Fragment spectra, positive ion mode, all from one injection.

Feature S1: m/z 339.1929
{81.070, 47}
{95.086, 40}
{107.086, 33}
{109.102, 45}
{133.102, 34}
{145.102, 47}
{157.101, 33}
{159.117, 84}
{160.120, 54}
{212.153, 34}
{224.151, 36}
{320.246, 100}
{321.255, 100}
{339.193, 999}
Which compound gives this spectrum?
Ion C20H28NaO3+, likely [M+Na]+ of C20H28O3; structure open. (p = 0.85). tR 317 s.
Peaks:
339.193: C20H28NaO3+ precursor
159.117: C12H15+
157.101: C12H13+
145.102: C11H13+
133.102: C10H13+
109.102: C8H13+
107.086: C8H11+
95.086: C7H11+
81.070: C6H9+

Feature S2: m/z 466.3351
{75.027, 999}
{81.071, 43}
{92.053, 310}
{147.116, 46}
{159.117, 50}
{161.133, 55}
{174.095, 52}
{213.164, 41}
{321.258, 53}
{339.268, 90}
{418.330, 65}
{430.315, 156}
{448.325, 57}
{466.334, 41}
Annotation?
[M+H]+ of C27H47NO3S; a weak lead is CSCCNC(=O)CCC(C)C1CCC2C3CCC4CC(O)CCC4(C)C3CC(O)C12C or something close to it. (p = 0.52). tR 318 s.
Peaks:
466.334: C27H48NO3S+ precursor
448.325: C27H46NO2S+
430.315: C27H44NOS+
339.268: C24H35O+
321.258: C24H33+
213.164: C16H21+
174.095: C8H16NOS+
161.133: C12H17+
159.117: C12H15+
147.116: C11H15+
92.053: C3H10NS+
81.071: C6H9+
75.027: C3H7S+
Possible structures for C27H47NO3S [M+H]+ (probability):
CSCCNC(=O)CCC(C)C1CCC2C3CCC4CC(O)CCC4(C)C3CC(O)C12C: 31%
CSCCNC(=O)CCC(C)C1CCC2C3C(O)CC4CC(O)CCC4(C)C3CCC12C: 19%
other: 50%

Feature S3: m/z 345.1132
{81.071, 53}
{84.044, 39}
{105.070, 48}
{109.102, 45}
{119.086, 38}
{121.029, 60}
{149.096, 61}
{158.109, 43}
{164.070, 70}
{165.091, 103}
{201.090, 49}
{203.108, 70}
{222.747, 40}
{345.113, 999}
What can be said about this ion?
[M+H]+ of C16H22Cl2N2O2; best candidate, uncertain: CC1(C(=O)NNC(=O)C23CC4CC(CC(C4)C2)C3)CC1(Cl)Cl. A better scan would help confirm this. (p = 0.53). tR 319 s.
Peaks:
345.113: C16H23Cl2N2O2+ precursor
203.108: C13H15O2+
165.091: C10H13O2+
164.070: C9H10NO2+
158.109: C12H14+•
149.096: C10H13O+
121.029: C7H5O2+
119.086: C9H11+
109.102: C8H13+
105.070: C8H9+
84.044: C4H6NO+
81.071: C6H9+
Possible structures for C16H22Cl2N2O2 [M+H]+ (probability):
CC1(C(=O)NNC(=O)C23CC4CC(CC(C4)C2)C3)CC1(Cl)Cl: 53%
other: 47%

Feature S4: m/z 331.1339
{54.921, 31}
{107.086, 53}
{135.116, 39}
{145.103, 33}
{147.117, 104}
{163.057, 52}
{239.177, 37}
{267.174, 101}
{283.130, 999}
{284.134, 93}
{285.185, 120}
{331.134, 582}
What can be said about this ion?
Precursor loses CH4S to 283.130. Small ions: 147.117 C11H15+, 107.086 C8H11+. tR 320 s.

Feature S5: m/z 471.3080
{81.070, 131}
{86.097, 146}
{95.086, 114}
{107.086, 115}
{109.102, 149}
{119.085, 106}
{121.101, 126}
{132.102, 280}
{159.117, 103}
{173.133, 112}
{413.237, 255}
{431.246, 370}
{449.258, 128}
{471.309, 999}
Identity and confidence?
Small ions: 173.133 C13H17+, 159.117 C12H15+, 132.102 C6H14NO2+, 121.101 C9H13+, 119.085 C9H11+, 109.102 C8H13+, 107.086 C8H11+, 95.086 C7H11+, 86.097 C5H12N+, 81.070 C6H9+. tR 320 s.

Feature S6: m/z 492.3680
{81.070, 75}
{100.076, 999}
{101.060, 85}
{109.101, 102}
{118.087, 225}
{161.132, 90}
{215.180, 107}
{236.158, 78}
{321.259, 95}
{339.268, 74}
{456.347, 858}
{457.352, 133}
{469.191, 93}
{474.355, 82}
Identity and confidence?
[M+H]+ of C29H49NO5; probably Val-DCA, CC(C)C(NC(=O)CCC(C)C1CCC2C3CCC4CC(O)CCC4(C)C3CC(O)C12C)C(=O)O or a near isomer. Class: Steroids and steroid derivatives. (p = 0.70). tR 321 s.
Peaks:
456.347: C29H46NO3+
215.180: C16H23+
118.087: C5H12NO2+
109.101: C8H13+
101.060: C5H9O2+
100.076: C5H10NO+
81.070: C6H9+

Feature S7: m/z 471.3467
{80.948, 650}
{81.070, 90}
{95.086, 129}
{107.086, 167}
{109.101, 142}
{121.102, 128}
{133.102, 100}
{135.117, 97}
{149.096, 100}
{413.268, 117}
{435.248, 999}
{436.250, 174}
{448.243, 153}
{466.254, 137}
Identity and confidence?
Composition C30H47O4+; not identified further. A better scan would help confirm this. Some main peaks are unassigned, so the spectrum may be mixed. tR 326 s.

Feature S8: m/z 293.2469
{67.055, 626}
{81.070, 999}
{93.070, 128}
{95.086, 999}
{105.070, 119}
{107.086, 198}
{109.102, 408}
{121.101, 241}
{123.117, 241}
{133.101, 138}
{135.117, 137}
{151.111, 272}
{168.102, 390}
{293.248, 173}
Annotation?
A weak lead: FA 18:3 methyl ester, C19H32O2, [M+H]+. (p = 0.58). tR 326 s.
Peaks:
293.248: C19H33O2+ precursor
151.111: C10H15O+
135.117: C10H15+
133.101: C10H13+
123.117: C9H15+
121.101: C9H13+
109.102: C8H13+
107.086: C8H11+
105.070: C8H9+
95.086: C7H11+
93.070: C7H9+
81.070: C6H9+
67.055: C5H7+

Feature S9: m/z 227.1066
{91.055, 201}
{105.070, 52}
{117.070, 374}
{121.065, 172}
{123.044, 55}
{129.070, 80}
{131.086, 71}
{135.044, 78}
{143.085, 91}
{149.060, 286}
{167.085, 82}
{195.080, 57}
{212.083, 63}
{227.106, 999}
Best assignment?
[M+H]+ of C15H14O2; best candidate, uncertain: Pinosylvin methyl ether, COc1cc(O)cc(C=Cc2ccccc2)c1. (p = 0.65). tR 328 s.
Peaks:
227.106: C15H15O2+ precursor
212.083: C14H12O2+•
195.080: C14H11O+
167.085: C13H11+
149.060: C9H9O2+
143.085: C11H11+
135.044: C8H7O2+
131.086: C10H11+
129.070: C10H9+
123.044: C7H7O2+
121.065: C8H9O+
117.070: C9H9+
105.070: C8H9+
91.055: C7H7+
Possible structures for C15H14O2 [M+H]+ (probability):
Pinosylvin methyl ether, COc1cc(O)cc(C=Cc2ccccc2)c1: 65%
C=C1C(OC)=CC(=O)C1C=Cc1ccccc1: 4%
5-methoxy-2-[(E)-2-phenylethenyl]phenol, COc1ccc(C=Cc2ccccc2)c(O)c1: 3%
other: 28%

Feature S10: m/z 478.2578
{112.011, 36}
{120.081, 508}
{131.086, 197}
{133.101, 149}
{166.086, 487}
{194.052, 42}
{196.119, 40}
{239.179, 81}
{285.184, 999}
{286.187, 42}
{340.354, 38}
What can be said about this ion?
Ion C29H36NO5+, likely [M+H]+ of C29H35NO5; structure open. (p = 0.84). tR 328 s.
Peaks:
285.184: C19H25O2+
166.086: C9H12NO2+
133.101: C10H13+
131.086: C10H11+
120.081: C8H10N+

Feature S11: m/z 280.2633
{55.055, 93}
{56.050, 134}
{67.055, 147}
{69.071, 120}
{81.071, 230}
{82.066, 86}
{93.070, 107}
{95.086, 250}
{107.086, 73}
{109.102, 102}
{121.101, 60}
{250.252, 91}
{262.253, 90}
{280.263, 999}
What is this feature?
A weak lead: SPB 18:2;O2, C18H35NO2, [M+H-H2O]+. (p = 0.66). tR 329 s.
Peaks:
280.263: C18H34NO+ precursor
262.253: C18H32N+
121.101: C9H13+
109.102: C8H13+
107.086: C8H11+
95.086: C7H11+
93.070: C7H9+
82.066: C5H8N+
81.071: C6H9+
69.071: C5H9+
67.055: C5H7+
56.050: C3H6N+
55.055: C4H7+

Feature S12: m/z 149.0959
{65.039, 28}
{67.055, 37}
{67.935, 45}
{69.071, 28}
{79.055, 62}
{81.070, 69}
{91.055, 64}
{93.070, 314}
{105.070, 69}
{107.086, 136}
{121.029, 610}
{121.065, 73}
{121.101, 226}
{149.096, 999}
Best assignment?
Composition C10H13O+; not identified further. (p = 1.00). tR 332 s.
Peaks:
149.096: C10H13O+ precursor
121.101: C9H13+
121.065: C8H9O+
107.086: C8H11+
105.070: C8H9+
93.070: C7H9+
91.055: C7H7+
81.070: C6H9+
79.055: C6H7+
69.071: C5H9+
67.055: C5H7+
65.039: C5H5+

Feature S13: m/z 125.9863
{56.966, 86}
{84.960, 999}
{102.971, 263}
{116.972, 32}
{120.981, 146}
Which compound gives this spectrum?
Reads as calcium adduct ion (CaC3H4NO2+). (p = 0.65). tR 334 s.

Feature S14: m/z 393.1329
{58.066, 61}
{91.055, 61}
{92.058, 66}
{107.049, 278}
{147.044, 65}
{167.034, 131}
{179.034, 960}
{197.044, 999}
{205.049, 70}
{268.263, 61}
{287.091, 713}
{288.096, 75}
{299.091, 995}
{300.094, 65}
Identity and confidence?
[M+H]+ of C23H20O6; a weak lead is methylphelligrin A, COc1cc2c(c(O)c1Cc1ccccc1O)C(=O)CC(c1ccc(O)cc1)O2 or something close to it. Class: Diarylheptanoids. (p = 0.52). tR 334 s.
Peaks:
299.091: C17H15O5+
287.091: C16H15O5+
197.044: C9H9O5+
179.034: C9H7O4+
167.034: C8H7O4+
147.044: C9H7O2+
107.049: C7H7O+
91.055: C7H7+
Possible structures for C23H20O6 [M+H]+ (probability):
COc1cc(O)c(Cc2ccccc2O)c(O)c1C(=O)C=Cc1ccc(O)cc1: 17%
methylphelligrin A, COc1cc2c(c(O)c1Cc1ccccc1O)C(=O)CC(c1ccc(O)cc1)O2: 14%
Methylphelligrin B, COc1cc(O)c2c(c1Cc1ccccc1O)OC(c1ccc(O)cc1)CC2=O: 11%
COc1cc(O)c(Cc2ccccc2O)c2c1C(=O)CC(c1ccc(O)cc1)O2 (in silico): 10%
other: 48%

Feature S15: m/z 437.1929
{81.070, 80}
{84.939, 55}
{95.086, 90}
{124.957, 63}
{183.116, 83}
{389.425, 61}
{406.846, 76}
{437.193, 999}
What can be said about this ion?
[M+Na]+ of C24H30O6; best candidate, uncertain: Eplerenone, COC(=O)C1CC2=CC(=O)CCC2(C)C23OC2CC2(C)C(CCC24CCC(=O)O4)C13. tR 335 s.

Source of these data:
Source: Rattus norvegicus
MS platform: Q Exactive
Sample metadata: time: time point 2; treatment: prebiotic diet (GOS and polydextrose); extract: methanol-water methanol-water (1:1); method: C18 reverse phase, positive mode, Q Exactive; strain: Sprague Dawley; latitude and longitude as deposited: 42.06 N, 87.67 W; material: feces
Dataset: ONR Primary - Stool and Plasma
